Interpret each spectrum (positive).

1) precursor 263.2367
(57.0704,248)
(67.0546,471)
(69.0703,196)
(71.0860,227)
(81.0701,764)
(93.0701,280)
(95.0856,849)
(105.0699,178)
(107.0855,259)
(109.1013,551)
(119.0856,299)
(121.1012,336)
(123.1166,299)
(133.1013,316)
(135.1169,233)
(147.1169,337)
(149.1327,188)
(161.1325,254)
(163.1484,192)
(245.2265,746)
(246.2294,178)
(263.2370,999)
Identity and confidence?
Precursor loses H2O to 245.2265. Fragment formulas: 245.2265 C18H29+, 147.1169 C11H15+, 109.1013 C8H13+, 95.0856 C7H11+, 81.0701 C6H9+, 67.0546 C5H7+. Composition C18H31O+; not identified further. Confidence 1.00. RT = 3.9 min

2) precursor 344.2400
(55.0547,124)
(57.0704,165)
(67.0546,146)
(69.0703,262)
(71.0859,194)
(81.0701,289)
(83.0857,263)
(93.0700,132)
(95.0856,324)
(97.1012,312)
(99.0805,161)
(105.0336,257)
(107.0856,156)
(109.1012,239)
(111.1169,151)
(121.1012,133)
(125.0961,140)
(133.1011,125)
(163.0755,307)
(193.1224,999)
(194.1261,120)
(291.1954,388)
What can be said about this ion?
Low-mass fragments fit 109.1012 C8H13+, 97.1012 C7H13+, 95.0856 C7H11+, 83.0857 C6H11+, 81.0701 C6H9+, 71.0859 C5H11+, 69.0703 C5H9+, 57.0704 C4H9+. No confident formula. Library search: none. RT = 3.9 min

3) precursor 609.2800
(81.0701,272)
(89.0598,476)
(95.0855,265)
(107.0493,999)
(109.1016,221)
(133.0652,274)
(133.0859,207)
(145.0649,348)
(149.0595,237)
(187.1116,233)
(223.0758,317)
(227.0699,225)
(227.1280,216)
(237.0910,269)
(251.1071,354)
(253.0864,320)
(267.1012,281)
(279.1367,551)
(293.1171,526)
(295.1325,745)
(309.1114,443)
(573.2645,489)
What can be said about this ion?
C38H41O7+; most likely C38H40O7 as [M+H]+. No structure assigned. Confidence 0.79. RT = 3.9 min

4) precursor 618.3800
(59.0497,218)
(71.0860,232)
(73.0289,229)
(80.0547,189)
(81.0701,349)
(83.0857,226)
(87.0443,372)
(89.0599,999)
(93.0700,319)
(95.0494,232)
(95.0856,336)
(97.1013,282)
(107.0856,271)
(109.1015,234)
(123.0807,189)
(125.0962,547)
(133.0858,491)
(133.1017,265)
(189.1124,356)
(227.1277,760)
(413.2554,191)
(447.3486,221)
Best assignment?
Tentative composition C31H56NO11+. RT = 4.0 min

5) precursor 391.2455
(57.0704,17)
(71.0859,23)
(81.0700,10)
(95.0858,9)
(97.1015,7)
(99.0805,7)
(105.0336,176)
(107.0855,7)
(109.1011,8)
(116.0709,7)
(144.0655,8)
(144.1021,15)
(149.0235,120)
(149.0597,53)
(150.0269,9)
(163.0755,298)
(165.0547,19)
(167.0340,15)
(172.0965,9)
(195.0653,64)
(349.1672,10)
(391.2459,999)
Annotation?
C21H36NaO5+; most likely C21H36O5 as [M+Na]+. No structure assigned. A better scan would help confirm this. Confidence 0.88. RT = 4.0 min

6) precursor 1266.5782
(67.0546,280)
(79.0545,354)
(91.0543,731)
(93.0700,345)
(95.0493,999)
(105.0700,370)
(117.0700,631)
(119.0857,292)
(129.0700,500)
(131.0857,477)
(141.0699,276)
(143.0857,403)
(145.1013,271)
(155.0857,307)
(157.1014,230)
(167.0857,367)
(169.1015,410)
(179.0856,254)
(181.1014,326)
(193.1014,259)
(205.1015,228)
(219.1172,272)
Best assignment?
Low-mass fragments fit 169.1015 C13H13+, 143.0857 C11H11+, 131.0857 C10H11+, 129.0700 C10H9+, 117.0700 C9H9+, 105.0700 C8H9+, 91.0543 C7H7+, 79.0545 C6H7+. No confident formula. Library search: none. RT = 4.0 min

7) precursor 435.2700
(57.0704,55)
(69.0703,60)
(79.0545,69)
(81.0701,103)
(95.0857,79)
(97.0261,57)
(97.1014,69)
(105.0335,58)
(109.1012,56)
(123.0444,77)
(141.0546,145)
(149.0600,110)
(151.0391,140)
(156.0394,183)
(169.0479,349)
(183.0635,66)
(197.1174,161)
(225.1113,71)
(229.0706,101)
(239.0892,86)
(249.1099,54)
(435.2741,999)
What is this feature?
Low-mass fragments fit 123.0444 C7H7O2+, 109.1012 C8H13+, 97.1014 C7H13+, 95.0857 C7H11+, 81.0701 C6H9+, 79.0545 C6H7+, 69.0703 C5H9+, 57.0704 C4H9+. No confident formula. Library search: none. RT = 4.0 min

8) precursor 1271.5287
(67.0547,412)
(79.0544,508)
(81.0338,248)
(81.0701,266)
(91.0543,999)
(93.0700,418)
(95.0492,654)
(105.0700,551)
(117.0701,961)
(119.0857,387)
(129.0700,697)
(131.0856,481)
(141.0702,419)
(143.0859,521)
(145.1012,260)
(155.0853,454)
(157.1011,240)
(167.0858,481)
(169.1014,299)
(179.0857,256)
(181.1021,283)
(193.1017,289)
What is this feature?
Low-mass fragments fit 155.0853 C12H11+, 143.0859 C11H11+, 131.0856 C10H11+, 129.0700 C10H9+, 117.0701 C9H9+, 105.0700 C8H9+, 91.0543 C7H7+, 79.0544 C6H7+. No confident formula. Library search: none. RT = 4.0 min

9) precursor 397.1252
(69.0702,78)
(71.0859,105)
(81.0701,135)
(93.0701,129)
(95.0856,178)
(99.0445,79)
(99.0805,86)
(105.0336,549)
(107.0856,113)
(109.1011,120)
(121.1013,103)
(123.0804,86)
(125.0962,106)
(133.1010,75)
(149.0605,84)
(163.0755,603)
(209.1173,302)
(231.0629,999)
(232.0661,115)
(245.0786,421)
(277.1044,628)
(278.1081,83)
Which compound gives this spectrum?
Tentative composition C20H22NaO7+. A better scan would help confirm this. Confidence 0.70. RT = 4.0 min

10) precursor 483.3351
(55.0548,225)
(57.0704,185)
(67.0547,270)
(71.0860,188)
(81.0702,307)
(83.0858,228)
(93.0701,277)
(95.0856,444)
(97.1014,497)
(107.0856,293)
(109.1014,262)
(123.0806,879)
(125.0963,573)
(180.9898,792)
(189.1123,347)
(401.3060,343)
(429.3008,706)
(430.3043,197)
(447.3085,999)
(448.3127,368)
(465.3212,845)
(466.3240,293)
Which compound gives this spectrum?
Low-mass fragments fit 109.1014 C8H13+, 107.0856 C8H11+, 97.1014 C7H13+, 95.0856 C7H11+, 93.0701 C7H9+, 83.0858 C6H11+, 81.0702 C6H9+, 67.0547 C5H7+. No confident formula. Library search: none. RT = 4.0 min

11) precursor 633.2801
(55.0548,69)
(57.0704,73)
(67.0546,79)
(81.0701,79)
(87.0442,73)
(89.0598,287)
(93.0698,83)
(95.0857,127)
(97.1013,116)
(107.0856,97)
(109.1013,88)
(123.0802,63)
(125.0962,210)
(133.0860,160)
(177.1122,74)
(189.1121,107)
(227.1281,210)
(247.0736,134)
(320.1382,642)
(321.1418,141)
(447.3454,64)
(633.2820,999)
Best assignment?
Tentative composition C38H42NaO7+. This ion alone may not settle the call. Confidence 0.63. RT = 4.0 min

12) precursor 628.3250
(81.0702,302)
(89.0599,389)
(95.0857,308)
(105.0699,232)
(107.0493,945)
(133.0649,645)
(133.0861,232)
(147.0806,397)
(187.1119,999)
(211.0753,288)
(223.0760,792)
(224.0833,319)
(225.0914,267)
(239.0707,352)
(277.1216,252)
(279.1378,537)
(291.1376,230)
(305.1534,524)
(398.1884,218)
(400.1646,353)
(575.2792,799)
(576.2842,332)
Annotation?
C38H46NO7+; most likely C38H42O7 as [M+NH4]+. No structure assigned. A better scan would help confirm this. Confidence 0.80. RT = 4.0 min

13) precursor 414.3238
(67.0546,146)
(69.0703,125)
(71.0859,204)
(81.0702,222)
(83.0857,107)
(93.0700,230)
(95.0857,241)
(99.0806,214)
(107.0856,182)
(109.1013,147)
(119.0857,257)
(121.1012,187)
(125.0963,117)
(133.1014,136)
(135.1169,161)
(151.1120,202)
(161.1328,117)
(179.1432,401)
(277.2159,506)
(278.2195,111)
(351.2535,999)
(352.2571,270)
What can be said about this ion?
C23H44NO5+; most likely C23H40O5 as [M+NH4]+. No structure assigned. Confidence 0.88. RT = 4.0 min

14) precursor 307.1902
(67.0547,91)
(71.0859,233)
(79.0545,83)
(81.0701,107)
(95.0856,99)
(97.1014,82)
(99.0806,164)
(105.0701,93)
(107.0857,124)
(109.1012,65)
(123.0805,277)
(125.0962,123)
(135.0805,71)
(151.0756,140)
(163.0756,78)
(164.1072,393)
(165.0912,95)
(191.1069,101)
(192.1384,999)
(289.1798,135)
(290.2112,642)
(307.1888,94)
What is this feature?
Precursor loses H2O to 289.1798. Composition C18H27O4+; not identified further. A better scan would help confirm this. Some main peaks are unassigned, so the spectrum may be mixed. RT = 4.0 min

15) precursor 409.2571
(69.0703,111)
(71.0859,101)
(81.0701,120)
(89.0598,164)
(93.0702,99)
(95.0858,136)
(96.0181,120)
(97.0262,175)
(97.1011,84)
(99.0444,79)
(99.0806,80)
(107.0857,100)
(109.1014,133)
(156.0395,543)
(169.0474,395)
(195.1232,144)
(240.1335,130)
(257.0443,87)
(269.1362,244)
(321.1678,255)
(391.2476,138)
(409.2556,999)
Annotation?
Precursor loses H2O to 391.2476. Low-mass fragments fit 109.1014 C8H13+, 107.0857 C8H11+, 95.0858 C7H11+, 93.0702 C7H9+, 89.0598 C4H9O2+, 81.0701 C6H9+, 71.0859 C5H11+, 69.0703 C5H9+. Tentative formulas, best first: C21H38NaO6+ (96% of fragment height). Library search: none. RT = 4.0 min

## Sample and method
Species: Homo sapiens
MS platform: Q Exactive
Material: arm skin swab
Method: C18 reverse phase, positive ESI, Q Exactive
Time: day 2
Extract: ethanol-water (9:1)
MassIVE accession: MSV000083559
